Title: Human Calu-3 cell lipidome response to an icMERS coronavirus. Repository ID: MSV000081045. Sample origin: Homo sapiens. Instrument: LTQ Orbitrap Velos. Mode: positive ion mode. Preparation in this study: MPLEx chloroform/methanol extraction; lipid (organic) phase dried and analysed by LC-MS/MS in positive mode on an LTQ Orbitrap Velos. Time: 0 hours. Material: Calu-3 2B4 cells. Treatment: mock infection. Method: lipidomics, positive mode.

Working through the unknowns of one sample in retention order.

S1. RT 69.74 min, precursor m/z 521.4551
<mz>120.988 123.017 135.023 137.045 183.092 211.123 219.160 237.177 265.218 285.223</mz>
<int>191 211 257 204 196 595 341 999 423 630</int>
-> The ion is C33H61O4+. This scan alone may not settle the call.

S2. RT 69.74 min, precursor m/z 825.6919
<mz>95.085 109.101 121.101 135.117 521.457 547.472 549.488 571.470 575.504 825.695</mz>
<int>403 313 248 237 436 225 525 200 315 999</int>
<assignment>"C7H11+" "C8H13+" "C9H13+" "C10H15+" "C33H61O4+" "" "" "" "" "C51H94NaO6+ (precursor)"</assignment>
-> Likely formula C51H94O6 ([M+Na]+, ion C51H94NaO6+). Likely class: Glycerolipids. Confidence 0.89.

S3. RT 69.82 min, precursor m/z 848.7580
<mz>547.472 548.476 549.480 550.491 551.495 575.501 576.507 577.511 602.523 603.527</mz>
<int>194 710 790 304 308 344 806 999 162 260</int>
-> Best ion formula, uncertain: C53H100NO6+. The selected precursor is its M+2 isotope peak.

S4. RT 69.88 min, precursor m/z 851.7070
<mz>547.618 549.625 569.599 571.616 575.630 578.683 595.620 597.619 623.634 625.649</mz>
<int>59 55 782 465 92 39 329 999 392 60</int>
<assignment>"C39H79+" "" "" "" "" "" "C43H79+" "C39H81O3+" "C41H83O3+" "C41H85O3+"</assignment>
-> Likely formula C53H96O6 ([M+Na]+, ion C53H96NaO6+). Likely class: Glycerolipids. This scan alone may not settle the call. Confidence 0.90.

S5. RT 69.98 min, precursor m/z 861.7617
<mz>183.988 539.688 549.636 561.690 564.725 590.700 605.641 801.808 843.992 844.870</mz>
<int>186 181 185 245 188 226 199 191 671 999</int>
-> Best ion formula, uncertain: C53H101N2O6+. Another ion of the same compound would help confirm this.

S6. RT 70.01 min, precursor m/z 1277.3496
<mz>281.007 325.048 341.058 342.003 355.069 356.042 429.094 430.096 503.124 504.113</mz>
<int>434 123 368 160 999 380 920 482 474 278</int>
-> Likely siloxane background ion. This scan alone may not settle the call. Confidence 0.93.

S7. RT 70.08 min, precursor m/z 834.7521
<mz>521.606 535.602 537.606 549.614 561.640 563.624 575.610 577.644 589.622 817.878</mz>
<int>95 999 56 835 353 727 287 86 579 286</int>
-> The ion is C52H100NO6+. This scan alone may not settle the call.

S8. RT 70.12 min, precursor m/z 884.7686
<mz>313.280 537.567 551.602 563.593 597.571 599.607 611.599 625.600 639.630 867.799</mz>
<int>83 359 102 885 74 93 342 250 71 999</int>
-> Best ion formula, uncertain: C56H102NO6+.

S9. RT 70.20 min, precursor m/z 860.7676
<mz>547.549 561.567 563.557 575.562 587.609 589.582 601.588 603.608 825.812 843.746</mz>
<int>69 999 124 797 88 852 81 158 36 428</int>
<assignment>"" "" "" "" "" "" "" "C41H79O2+" "" "C54H99O6+ (loss of NH3)"</assignment>
-> Best ion formula, uncertain: C54H102NO6+. Confidence 0.74.

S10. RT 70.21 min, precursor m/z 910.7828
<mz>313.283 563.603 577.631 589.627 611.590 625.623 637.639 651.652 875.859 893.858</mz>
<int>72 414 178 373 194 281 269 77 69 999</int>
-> Best ion formula, uncertain: C58H104NO6+. This scan alone may not settle the call.

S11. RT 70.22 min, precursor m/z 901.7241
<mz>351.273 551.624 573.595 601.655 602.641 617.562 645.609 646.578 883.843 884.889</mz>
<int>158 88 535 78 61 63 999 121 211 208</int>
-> The ion is C57H98NaO6+. This scan alone may not settle the call.

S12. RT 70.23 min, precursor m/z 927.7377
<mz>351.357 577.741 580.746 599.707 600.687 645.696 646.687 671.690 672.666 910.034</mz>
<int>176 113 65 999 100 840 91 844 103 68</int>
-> The ion is C59H100NaO6+. This scan alone may not settle the call.

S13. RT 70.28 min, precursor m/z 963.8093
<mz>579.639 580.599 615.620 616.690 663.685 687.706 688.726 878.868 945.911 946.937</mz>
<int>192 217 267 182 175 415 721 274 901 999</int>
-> Best ion formula, uncertain: C61H107N2O6+. Another ion of the same compound would help confirm this.

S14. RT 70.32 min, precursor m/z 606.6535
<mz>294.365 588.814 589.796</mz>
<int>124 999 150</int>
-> Likely inorganic or metal-containing ion. This scan alone may not settle the call. Confidence 0.78.

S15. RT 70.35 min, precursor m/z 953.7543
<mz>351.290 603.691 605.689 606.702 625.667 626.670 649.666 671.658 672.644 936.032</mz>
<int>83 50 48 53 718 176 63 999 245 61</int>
<assignment>"C22H39O3+" "" "" "" "C45H85+" "" "C47H85+" "C42H87O5+" "C45H84O3+•" ""</assignment>
-> Best ion formula, uncertain: C61H102NaO6+.

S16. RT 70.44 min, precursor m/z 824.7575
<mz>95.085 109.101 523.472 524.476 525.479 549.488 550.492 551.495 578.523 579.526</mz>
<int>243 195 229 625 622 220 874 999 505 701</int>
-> Small ions: 109.101 C8H13+, 95.085 C7H11+. No confident formula. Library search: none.

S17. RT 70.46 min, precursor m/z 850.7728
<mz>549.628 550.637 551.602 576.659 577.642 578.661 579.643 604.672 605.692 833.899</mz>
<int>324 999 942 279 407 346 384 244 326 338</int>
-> Best ion formula, uncertain: C53H102NO6+. The selected precursor is its M+2 isotope peak.

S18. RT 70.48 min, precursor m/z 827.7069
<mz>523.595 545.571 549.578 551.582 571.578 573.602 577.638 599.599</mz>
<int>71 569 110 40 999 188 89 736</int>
<assignment>"" "" "" "" "C38H76NaO+" "" "" "C38H79O4+"</assignment>
-> Likely formula C51H96O6 ([M+Na]+, ion C51H96NaO6+). This scan alone may not settle the call. Confidence 0.92.

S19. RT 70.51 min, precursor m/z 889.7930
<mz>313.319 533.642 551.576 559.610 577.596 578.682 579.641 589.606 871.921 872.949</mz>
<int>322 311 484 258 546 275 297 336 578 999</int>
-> Best ion formula, uncertain: C55H105N2O6+. Another ion of the same compound would help confirm this.

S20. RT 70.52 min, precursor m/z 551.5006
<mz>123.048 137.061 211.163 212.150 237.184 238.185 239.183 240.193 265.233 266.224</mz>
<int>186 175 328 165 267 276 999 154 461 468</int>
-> Best ion formula, uncertain: C35H67O4+. This scan alone may not settle the call.

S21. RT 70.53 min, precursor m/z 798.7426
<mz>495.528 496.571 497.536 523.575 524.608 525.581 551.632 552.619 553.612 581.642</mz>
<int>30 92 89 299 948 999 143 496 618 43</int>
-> Best ion formula, uncertain: C49H98NO6+. The selected precursor is its M+2 isotope peak.

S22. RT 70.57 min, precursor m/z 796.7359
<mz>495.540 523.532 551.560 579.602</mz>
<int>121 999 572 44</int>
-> The ion is C49H98NO6+. This scan alone may not settle the call. Confidence 0.94.

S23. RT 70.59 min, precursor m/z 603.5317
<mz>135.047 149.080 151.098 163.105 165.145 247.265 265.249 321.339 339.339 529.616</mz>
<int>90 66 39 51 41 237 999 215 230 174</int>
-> The ion is C39H71O4+. This scan alone may not settle the call. Some main peaks are unassigned, so the spectrum may be mixed.

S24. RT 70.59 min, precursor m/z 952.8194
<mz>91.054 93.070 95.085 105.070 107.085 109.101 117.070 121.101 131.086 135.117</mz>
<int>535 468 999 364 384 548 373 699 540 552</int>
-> Best ion formula, uncertain: C61H108NO6+.

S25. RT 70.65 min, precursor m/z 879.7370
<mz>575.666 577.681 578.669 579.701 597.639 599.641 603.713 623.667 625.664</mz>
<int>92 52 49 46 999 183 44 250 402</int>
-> The ion is C55H100NaO6+. This scan alone may not settle the call.

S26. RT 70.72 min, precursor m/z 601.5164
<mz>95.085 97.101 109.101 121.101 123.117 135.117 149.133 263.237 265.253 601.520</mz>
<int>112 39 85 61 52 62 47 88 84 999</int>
<assignment>"C7H11+" "C7H13+" "C8H13+" "C9H13+" "C9H15+" "C10H15+" "C11H17+" "C18H31O+" "C18H33O+" "C39H69O4+ (precursor)"</assignment>
-> Likely formula C39H70O5 ([M+H-H2O]+, ion C39H69O4+). Confidence 0.90.

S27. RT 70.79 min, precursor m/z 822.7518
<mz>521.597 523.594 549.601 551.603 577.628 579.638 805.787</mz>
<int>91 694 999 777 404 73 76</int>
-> Best ion formula, uncertain: C51H100NO6+.

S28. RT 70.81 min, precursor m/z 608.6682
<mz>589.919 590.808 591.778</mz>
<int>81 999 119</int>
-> Best ion formula, uncertain: C41H86NO+.

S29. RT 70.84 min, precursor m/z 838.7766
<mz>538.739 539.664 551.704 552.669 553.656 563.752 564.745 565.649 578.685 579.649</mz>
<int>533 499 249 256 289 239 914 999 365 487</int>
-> Best ion formula, uncertain: C52H102NO6+. The selected precursor is its M+2 isotope peak.

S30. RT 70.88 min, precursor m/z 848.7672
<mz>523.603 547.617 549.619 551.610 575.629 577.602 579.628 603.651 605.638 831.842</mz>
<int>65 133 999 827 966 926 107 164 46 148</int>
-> Best ion formula, uncertain: C53H102NO6+. This scan alone may not settle the call.

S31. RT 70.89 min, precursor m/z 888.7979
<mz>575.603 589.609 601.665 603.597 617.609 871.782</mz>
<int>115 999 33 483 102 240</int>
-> Best ion formula, uncertain: C56H106NO6+. This scan alone may not settle the call.

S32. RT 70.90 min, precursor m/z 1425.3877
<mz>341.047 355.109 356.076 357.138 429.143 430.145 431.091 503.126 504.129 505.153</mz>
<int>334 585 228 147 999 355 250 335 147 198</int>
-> Likely siloxane background ion. This scan alone may not settle the call. Confidence 0.93.

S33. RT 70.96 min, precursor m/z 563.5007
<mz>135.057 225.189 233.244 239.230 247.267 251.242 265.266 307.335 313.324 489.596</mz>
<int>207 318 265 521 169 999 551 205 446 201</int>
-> The ion is C36H67O4+. This scan alone may not settle the call.

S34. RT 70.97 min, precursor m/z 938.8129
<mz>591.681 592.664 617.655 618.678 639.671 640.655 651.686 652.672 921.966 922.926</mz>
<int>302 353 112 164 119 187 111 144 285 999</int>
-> Best ion formula, uncertain: C60H108NO6+.
